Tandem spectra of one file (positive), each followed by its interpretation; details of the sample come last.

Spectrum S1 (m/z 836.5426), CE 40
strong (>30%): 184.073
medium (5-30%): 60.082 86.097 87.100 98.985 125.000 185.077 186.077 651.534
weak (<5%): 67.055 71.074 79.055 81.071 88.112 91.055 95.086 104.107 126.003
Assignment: Likely formula C46H78NO10P ([M+H]+, ion C46H79NO10P+). This scan alone may not settle the call. Estimated probability 0.91. The spectrum may be mixed. RT = 456 s

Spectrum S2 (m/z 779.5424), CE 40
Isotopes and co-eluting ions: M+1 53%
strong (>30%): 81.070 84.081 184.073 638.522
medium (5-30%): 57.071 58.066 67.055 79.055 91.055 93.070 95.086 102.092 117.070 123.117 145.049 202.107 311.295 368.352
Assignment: Ion formula probably C44H77NO8P+. The selected precursor is its M+1 isotope peak. Estimated probability 0.82. RT = 456 s

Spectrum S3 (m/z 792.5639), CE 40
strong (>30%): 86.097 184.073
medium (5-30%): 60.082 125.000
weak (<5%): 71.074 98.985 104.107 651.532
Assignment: Low-mass fragments fit 86.097 C5H12N+, 60.082 C3H10N+. Formula: undetermined. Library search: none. The spectrum may be mixed. RT = 457 s

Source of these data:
Source: Mus musculus
Mass spectrometer: Thermo Q Exactive Plus Orbitrap
Study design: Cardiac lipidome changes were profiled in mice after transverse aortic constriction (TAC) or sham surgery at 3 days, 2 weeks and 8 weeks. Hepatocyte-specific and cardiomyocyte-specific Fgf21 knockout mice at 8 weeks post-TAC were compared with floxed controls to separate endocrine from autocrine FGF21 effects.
Time: 3 days post-surgery
Method: positive ion mode, reversed phase C18
Treatment: transverse aortic constriction
Genotype: Fgf21 floxed control (wild type)
Material: heart
Dataset: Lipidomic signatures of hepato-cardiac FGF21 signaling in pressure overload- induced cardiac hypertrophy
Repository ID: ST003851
